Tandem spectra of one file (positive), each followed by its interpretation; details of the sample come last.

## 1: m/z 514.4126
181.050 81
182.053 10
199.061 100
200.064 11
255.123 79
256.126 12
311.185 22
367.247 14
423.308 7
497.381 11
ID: Tentative composition C29H56NO6+. A better scan would help confirm this. Estimated probability 0.71. Eluted at 15.3 min.
Peak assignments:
  m/z 181.050 C9H9O4+
  m/z 199.061 C9H11O5+
  m/z 255.123 C13H19O5+
  m/z 497.381 C29H53O6+

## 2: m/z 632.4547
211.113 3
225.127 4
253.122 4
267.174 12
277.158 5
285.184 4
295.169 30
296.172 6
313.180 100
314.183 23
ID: Tentative composition C37H62NO7+. Estimated probability 0.67. Eluted at 15.3 min.
Peak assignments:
  m/z 225.127 C16H17O+
  m/z 253.122 C17H17O2+
  m/z 267.174 C19H23O+
  m/z 277.158 C20H21O+
  m/z 285.184 C19H25O2+
  m/z 295.169 C20H23O2+
  m/z 313.180 C20H25O3+

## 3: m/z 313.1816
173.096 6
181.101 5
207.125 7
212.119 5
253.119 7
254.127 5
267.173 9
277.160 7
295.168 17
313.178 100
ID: Tentative composition C20H25O3+. Estimated probability 0.84. Eluted at 15.3 min.
Candidates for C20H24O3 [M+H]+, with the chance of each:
  C#CC1(O)CCC2C3CC(=O)C4=CC(=O)CCC4C3CCC21C (0.19)
  none of these (0.81)
Peak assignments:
  m/z 173.096 C12H13O+
  m/z 181.101 C14H13+
  m/z 253.119 C17H17O2+
  m/z 267.173 C19H23O+
  m/z 277.160 C20H21O+
  m/z 295.168 C20H23O2+
  m/z 313.178 precursor

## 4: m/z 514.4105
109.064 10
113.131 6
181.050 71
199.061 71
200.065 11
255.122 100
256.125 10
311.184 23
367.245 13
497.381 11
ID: Ion C29H56NO6+, likely [M+NH4]+ of C29H52O6; structure open. Estimated probability 0.73. Eluted at 15.4 min.
Peak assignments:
  m/z 109.064 C7H9O+
  m/z 113.131 C8H17+
  m/z 181.050 C9H9O4+
  m/z 199.061 C9H11O5+
  m/z 255.122 C13H19O5+
  m/z 497.381 C29H53O6+

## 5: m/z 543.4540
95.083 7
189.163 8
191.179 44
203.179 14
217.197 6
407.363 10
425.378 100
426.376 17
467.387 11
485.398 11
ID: Tentative formulas, best first: C34H59N2O3+, score 0.11. Eluted at 15.6 min.

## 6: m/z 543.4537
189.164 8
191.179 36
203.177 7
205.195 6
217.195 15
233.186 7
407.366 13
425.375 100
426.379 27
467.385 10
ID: Tentative formulas, best first: C34H59N2O3+, score 0.19. Eluted at 15.6 min.

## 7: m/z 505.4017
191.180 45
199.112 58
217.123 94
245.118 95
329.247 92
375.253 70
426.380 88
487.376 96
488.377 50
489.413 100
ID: Tentative composition C30H53N2O4+. This ion alone may not settle the call. Estimated probability 0.54. Eluted at 15.6 min.
Peak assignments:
  m/z 191.180 C14H23+
  m/z 199.112 C14H15O+
  m/z 217.123 C14H17O2+
  m/z 245.118 C15H17O3+
  m/z 329.247 C22H33O2+
  m/z 375.253 C23H35O4+
  m/z 488.377 C30H50NO4+

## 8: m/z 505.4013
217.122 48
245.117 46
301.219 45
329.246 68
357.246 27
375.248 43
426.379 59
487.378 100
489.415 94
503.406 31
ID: Tentative composition C30H53N2O4+. This ion alone may not settle the call. Estimated probability 0.56. Eluted at 15.6 min.
Peak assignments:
  m/z 217.122 C14H17O2+
  m/z 245.117 C15H17O3+
  m/z 301.219 C20H29O2+
  m/z 375.248 C23H35O4+

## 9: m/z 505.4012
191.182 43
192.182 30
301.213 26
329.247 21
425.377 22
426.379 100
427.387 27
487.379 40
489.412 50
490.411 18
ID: Unassigned. Eluted at 15.8 min.

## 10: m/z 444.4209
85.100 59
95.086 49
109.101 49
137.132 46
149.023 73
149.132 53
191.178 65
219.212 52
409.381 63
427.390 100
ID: Tentative composition C30H54NO+. A better scan would help confirm this. Estimated probability 0.90. Eluted at 15.8 min.
Peak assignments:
  m/z 85.100 C6H13+
  m/z 95.086 C7H11+
  m/z 109.101 C8H13+
  m/z 137.132 C10H17+
  m/z 149.132 C11H17+
  m/z 191.178 C14H23+
  m/z 219.212 C16H27+
  m/z 409.381 C30H49+
  m/z 427.390 C30H51O+

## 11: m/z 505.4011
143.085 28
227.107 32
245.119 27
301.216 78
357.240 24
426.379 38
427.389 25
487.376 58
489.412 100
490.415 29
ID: Unassigned. Eluted at 15.8 min.

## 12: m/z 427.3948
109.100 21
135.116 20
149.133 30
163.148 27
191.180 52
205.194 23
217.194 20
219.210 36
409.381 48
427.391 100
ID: Ion formula C30H51O+; adduct and structure open. A better scan would help confirm this. Estimated probability 0.92. Eluted at 15.8 min.
Peak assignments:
  m/z 109.100 C8H13+
  m/z 135.116 C10H15+
  m/z 149.133 C11H17+
  m/z 163.148 C12H19+
  m/z 191.180 C14H23+
  m/z 205.194 C15H25+
  m/z 217.194 C16H25+
  m/z 219.210 C16H27+
  m/z 409.381 C30H49+
  m/z 427.391 precursor

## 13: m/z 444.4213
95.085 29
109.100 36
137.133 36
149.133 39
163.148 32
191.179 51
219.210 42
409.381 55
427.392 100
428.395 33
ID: Ion formula C30H54NO+; adduct and structure open. A better scan would help confirm this. Estimated probability 0.90. Eluted at 15.8 min.
Peak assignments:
  m/z 95.085 C7H11+
  m/z 109.100 C8H13+
  m/z 137.133 C10H17+
  m/z 149.133 C11H17+
  m/z 163.148 C12H19+
  m/z 191.179 C14H23+
  m/z 219.210 C16H27+
  m/z 409.381 C30H49+
  m/z 427.392 C30H51O+

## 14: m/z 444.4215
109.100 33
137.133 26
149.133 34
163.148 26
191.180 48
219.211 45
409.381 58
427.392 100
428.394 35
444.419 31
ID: Ion formula C30H54NO+; adduct and structure open. A better scan would help confirm this. Estimated probability 0.91. Eluted at 15.8 min.
Peak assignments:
  m/z 109.100 C8H13+
  m/z 137.133 C10H17+
  m/z 149.133 C11H17+
  m/z 163.148 C12H19+
  m/z 191.180 C14H23+
  m/z 219.211 C16H27+
  m/z 409.381 C30H49+
  m/z 427.392 C30H51O+
  m/z 444.419 precursor

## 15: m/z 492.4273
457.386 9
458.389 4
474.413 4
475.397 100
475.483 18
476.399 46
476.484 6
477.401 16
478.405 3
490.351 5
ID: Precursor loses NH3 to 475.397. Tentative formulas, best first: C27H58NO6+, score 0.79. If C27H58NO6+: peaks explained: 475.397 C27H55O6+, 457.386 C27H53O5+. Eluted at 15.9 min.

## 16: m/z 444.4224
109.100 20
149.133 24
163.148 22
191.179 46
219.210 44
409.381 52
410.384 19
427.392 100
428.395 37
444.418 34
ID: Ion formula C30H54NO+; adduct and structure open. Likely class: Prenol lipids. A better scan would help confirm this. Estimated probability 0.91. Eluted at 15.9 min.
Peak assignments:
  m/z 109.100 C8H13+
  m/z 149.133 C11H17+
  m/z 163.148 C12H19+
  m/z 191.179 C14H23+
  m/z 219.210 C16H27+
  m/z 409.381 C30H49+
  m/z 427.392 C30H51O+
  m/z 444.418 precursor

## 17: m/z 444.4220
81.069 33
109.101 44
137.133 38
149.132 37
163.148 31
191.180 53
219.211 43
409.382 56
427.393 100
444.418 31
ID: Ion formula C30H54NO+; adduct and structure open. A better scan would help confirm this. Estimated probability 0.91. Eluted at 15.9 min.
Peak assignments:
  m/z 81.069 C6H9+
  m/z 109.101 C8H13+
  m/z 137.133 C10H17+
  m/z 149.132 C11H17+
  m/z 163.148 C12H19+
  m/z 191.180 C14H23+
  m/z 219.211 C16H27+
  m/z 409.382 C30H49+
  m/z 427.393 C30H51O+
  m/z 444.418 precursor

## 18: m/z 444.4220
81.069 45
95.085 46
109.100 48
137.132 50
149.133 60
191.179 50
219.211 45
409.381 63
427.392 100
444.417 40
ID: Ion C30H54NO+, likely [M+NH4]+ of C30H50O; structure open. Likely class: Prenol lipids. Estimated probability 0.87. Eluted at 15.9 min.
Peak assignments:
  m/z 81.069 C6H9+
  m/z 95.085 C7H11+
  m/z 109.100 C8H13+
  m/z 137.132 C10H17+
  m/z 149.133 C11H17+
  m/z 191.179 C14H23+
  m/z 219.211 C16H27+
  m/z 409.381 C30H49+
  m/z 427.392 C30H51O+
  m/z 444.417 precursor

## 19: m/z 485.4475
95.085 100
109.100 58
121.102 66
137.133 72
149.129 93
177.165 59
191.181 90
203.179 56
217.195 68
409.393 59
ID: Tentative composition C32H57N2O+. This ion alone may not settle the call. Estimated probability 0.80. Eluted at 16.0 min.
Peak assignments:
  m/z 95.085 C7H11+
  m/z 109.100 C8H13+
  m/z 121.102 C9H13+
  m/z 137.133 C10H17+
  m/z 177.165 C13H21+
  m/z 191.181 C14H23+
  m/z 203.179 C15H23+
  m/z 217.195 C16H25+

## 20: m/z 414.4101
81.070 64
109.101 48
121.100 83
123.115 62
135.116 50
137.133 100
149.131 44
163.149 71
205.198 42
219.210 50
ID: Tentative composition C29H52N+. Estimated probability 0.90. Eluted at 16.0 min.
Peak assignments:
  m/z 81.070 C6H9+
  m/z 109.101 C8H13+
  m/z 121.100 C9H13+
  m/z 123.115 C9H15+
  m/z 135.116 C10H15+
  m/z 137.133 C10H17+
  m/z 149.131 C11H17+
  m/z 163.149 C12H19+
  m/z 219.210 C16H27+

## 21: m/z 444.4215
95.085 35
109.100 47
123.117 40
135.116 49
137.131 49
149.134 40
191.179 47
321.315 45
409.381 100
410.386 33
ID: Ion C30H54NO+, likely [M+NH4]+ of C30H50O; structure open. Likely class: Prenol lipids. Estimated probability 0.86. Eluted at 16.1 min.
Peak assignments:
  m/z 95.085 C7H11+
  m/z 109.100 C8H13+
  m/z 123.117 C9H15+
  m/z 135.116 C10H15+
  m/z 137.131 C10H17+
  m/z 191.179 C14H23+
  m/z 321.315 C22H41O+
  m/z 409.381 C30H49+

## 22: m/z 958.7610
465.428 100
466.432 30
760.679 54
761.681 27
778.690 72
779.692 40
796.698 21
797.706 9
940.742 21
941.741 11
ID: Tentative composition C54H104NO12+. Eluted at 16.1 min.
Peak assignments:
  m/z 465.428 C30H57O3+
  m/z 760.679 C48H90NO5+
  m/z 778.690 C48H92NO6+
  m/z 779.692 C52H91O4+
  m/z 796.698 C48H94NO7+
  m/z 797.706 C52H93O5+
  m/z 940.742 C54H102NO11+

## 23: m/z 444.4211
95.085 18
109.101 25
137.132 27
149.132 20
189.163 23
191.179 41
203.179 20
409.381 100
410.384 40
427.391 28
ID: Ion C30H54NO+, likely [M+NH4]+ of C30H50O; structure open. Likely class: Prenol lipids. Estimated probability 0.88. Eluted at 16.1 min.
Peak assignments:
  m/z 95.085 C7H11+
  m/z 109.101 C8H13+
  m/z 137.132 C10H17+
  m/z 149.132 C11H17+
  m/z 189.163 C14H21+
  m/z 191.179 C14H23+
  m/z 203.179 C15H23+
  m/z 409.381 C30H49+
  m/z 427.391 C30H51O+

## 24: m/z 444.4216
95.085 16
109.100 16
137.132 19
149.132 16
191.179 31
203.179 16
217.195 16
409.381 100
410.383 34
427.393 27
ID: Ion C30H54NO+, likely [M+NH4]+ of C30H50O; structure open. Likely class: Prenol lipids. Estimated probability 0.88. Eluted at 16.1 min.
Peak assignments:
  m/z 95.085 C7H11+
  m/z 109.100 C8H13+
  m/z 137.132 C10H17+
  m/z 149.132 C11H17+
  m/z 191.179 C14H23+
  m/z 203.179 C15H23+
  m/z 217.195 C16H25+
  m/z 409.381 C30H49+
  m/z 427.393 C30H51O+

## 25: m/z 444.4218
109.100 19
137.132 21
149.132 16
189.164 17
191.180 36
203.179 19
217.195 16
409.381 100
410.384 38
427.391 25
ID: Ion C30H54NO+, likely [M+NH4]+ of C30H50O; structure open. Likely class: Prenol lipids. Estimated probability 0.88. Eluted at 16.1 min.
Peak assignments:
  m/z 109.100 C8H13+
  m/z 137.132 C10H17+
  m/z 149.132 C11H17+
  m/z 189.164 C14H21+
  m/z 191.180 C14H23+
  m/z 203.179 C15H23+
  m/z 217.195 C16H25+
  m/z 409.381 C30H49+
  m/z 427.391 C30H51O+

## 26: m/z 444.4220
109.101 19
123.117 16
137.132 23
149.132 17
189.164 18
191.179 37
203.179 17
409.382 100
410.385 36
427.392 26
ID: Ion C30H54NO+, likely [M+NH4]+ of C30H50O; structure open. Likely class: Prenol lipids. Estimated probability 0.88. Eluted at 16.2 min.
Peak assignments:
  m/z 109.101 C8H13+
  m/z 123.117 C9H15+
  m/z 137.132 C10H17+
  m/z 149.132 C11H17+
  m/z 189.164 C14H21+
  m/z 191.179 C14H23+
  m/z 203.179 C15H23+
  m/z 409.382 C30H49+
  m/z 427.392 C30H51O+

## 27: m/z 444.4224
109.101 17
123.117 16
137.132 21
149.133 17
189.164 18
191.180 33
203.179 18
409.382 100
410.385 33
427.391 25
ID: Ion C30H54NO+, likely [M+NH4]+ of C30H50O; structure open. Likely class: Prenol lipids. Estimated probability 0.88. Eluted at 16.2 min.
Peak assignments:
  m/z 109.101 C8H13+
  m/z 123.117 C9H15+
  m/z 137.132 C10H17+
  m/z 149.133 C11H17+
  m/z 189.164 C14H21+
  m/z 191.180 C14H23+
  m/z 203.179 C15H23+
  m/z 409.382 C30H49+
  m/z 427.391 C30H51O+

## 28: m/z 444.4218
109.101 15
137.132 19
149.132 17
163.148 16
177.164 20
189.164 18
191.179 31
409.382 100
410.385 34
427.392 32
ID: Ion C30H54NO+, likely [M+NH4]+ of C30H50O; structure open. Likely class: Prenol lipids. Estimated probability 0.88. Eluted at 16.2 min.
Peak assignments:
  m/z 109.101 C8H13+
  m/z 137.132 C10H17+
  m/z 149.132 C11H17+
  m/z 163.148 C12H19+
  m/z 177.164 C13H21+
  m/z 189.164 C14H21+
  m/z 191.179 C14H23+
  m/z 409.382 C30H49+
  m/z 427.392 C30H51O+

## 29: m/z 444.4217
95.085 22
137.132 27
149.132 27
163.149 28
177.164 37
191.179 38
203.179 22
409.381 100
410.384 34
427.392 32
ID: Ion C30H54NO+, likely [M+NH4]+ of C30H50O; structure open. Likely class: Prenol lipids. Estimated probability 0.88. Eluted at 16.2 min.
Peak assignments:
  m/z 95.085 C7H11+
  m/z 137.132 C10H17+
  m/z 149.132 C11H17+
  m/z 163.149 C12H19+
  m/z 177.164 C13H21+
  m/z 191.179 C14H23+
  m/z 203.179 C15H23+
  m/z 409.381 C30H49+
  m/z 427.392 C30H51O+

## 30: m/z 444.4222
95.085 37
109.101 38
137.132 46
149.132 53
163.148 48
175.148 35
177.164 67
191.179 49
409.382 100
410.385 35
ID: Ion C30H54NO+, likely [M+NH4]+ of C30H50O; structure open. Likely class: Prenol lipids. Estimated probability 0.88. Eluted at 16.2 min.
Peak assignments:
  m/z 95.085 C7H11+
  m/z 109.101 C8H13+
  m/z 137.132 C10H17+
  m/z 149.132 C11H17+
  m/z 163.148 C12H19+
  m/z 175.148 C13H19+
  m/z 177.164 C13H21+
  m/z 191.179 C14H23+
  m/z 409.382 C30H49+

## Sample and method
Sample origin: Euphorbia weberbaueri
Acquired on: Maxis II q-TOF
Preparation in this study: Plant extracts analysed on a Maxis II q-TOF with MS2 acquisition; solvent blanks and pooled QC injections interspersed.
Dataset: Various plant parts
